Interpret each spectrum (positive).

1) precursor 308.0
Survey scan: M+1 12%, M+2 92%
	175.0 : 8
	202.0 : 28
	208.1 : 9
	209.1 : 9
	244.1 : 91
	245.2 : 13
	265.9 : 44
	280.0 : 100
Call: Likely inorganic or metal-containing ion. A better scan would help confirm this. It comes off at 31 s. CE 35.

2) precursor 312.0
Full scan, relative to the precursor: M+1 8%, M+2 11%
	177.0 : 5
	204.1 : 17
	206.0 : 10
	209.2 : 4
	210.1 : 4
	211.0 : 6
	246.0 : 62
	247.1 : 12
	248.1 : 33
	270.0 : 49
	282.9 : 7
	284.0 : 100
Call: Likely inorganic or metal-containing ion. A better scan would help confirm this. It comes off at 41 s. CE 35.

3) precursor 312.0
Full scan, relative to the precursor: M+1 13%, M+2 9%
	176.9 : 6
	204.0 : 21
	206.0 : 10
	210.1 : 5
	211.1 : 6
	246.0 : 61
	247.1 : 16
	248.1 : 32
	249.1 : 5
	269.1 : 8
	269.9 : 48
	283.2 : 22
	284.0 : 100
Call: Likely inorganic or metal-containing ion. A better scan would help confirm this. It comes off at 35 s. CE 35.

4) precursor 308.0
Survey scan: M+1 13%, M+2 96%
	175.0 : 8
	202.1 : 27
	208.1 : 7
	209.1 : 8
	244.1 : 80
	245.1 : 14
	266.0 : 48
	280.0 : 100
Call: Likely inorganic or metal-containing ion. A better scan would help confirm this. It comes off at 34 s. CE 35.

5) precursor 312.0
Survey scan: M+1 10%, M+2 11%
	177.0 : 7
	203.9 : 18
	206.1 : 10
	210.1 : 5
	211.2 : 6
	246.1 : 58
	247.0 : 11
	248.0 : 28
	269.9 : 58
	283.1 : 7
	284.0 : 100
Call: Likely inorganic or metal-containing ion. A better scan would help confirm this. It comes off at 39 s. CE 35.

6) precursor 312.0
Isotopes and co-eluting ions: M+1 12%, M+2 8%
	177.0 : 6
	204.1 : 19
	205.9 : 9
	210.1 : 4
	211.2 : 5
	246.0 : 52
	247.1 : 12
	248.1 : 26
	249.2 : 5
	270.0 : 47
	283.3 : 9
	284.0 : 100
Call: Likely inorganic or metal-containing ion. A better scan would help confirm this. It comes off at 32 s. CE 35.

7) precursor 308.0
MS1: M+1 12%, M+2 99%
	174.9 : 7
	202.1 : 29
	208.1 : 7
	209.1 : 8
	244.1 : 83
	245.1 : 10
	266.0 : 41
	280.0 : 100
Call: Likely inorganic or metal-containing ion. A better scan would help confirm this. It comes off at 39 s. CE 35.

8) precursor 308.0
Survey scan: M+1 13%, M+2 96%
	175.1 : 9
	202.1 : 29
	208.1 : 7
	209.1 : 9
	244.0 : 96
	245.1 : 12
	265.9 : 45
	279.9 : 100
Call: Likely inorganic or metal-containing ion. A better scan would help confirm this. It comes off at 33 s. CE 35.

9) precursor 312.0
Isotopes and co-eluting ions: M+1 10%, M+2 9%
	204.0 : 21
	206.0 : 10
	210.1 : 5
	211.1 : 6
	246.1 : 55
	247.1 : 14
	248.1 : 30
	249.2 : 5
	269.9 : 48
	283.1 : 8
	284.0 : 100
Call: Likely inorganic or metal-containing ion. A better scan would help confirm this. It comes off at 33 s. CE 35.

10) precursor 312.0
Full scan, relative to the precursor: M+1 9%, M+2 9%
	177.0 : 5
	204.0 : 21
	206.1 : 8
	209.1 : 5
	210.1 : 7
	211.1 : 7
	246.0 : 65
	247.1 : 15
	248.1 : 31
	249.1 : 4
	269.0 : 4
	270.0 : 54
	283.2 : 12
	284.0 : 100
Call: Likely inorganic or metal-containing ion. A better scan would help confirm this. It comes off at 38 s. CE 35.

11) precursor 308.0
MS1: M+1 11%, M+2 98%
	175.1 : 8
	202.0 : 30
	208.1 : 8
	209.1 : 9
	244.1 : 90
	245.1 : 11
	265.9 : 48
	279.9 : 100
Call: Likely inorganic or metal-containing ion. A better scan would help confirm this. It comes off at 42 s. CE 35.

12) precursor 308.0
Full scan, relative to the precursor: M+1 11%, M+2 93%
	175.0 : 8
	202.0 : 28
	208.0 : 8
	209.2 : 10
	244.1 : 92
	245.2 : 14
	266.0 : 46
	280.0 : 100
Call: Likely inorganic or metal-containing ion. It comes off at 37 s. CE 35.

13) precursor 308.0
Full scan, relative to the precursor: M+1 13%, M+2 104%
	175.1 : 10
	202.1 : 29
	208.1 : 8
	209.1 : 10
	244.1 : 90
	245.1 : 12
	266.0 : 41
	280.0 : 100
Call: Likely inorganic or metal-containing ion. A better scan would help confirm this. It comes off at 40 s. CE 35.

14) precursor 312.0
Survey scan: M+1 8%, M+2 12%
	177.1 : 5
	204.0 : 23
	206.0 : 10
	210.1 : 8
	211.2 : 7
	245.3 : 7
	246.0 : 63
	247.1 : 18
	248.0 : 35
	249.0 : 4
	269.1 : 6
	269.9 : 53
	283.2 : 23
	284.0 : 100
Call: Likely inorganic or metal-containing ion. A better scan would help confirm this. It comes off at 36 s. CE 35.

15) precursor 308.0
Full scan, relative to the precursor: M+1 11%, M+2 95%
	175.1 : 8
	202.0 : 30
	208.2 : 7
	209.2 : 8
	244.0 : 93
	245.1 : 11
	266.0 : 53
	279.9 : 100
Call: Likely inorganic or metal-containing ion. A better scan would help confirm this. It comes off at 36 s. CE 35.

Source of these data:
Listed for the study as a whole: Allium tuberosum, Allium fistulosum x Allium tuberosum, Allium fistulosum, blank sample
MS platform: LTQ-FT (Thermo Fisher Scientific)
Sample metadata: tissue: leaf; cultivar: Nakamidori; organism: Allium fistulosum x Allium tuberosum
Study: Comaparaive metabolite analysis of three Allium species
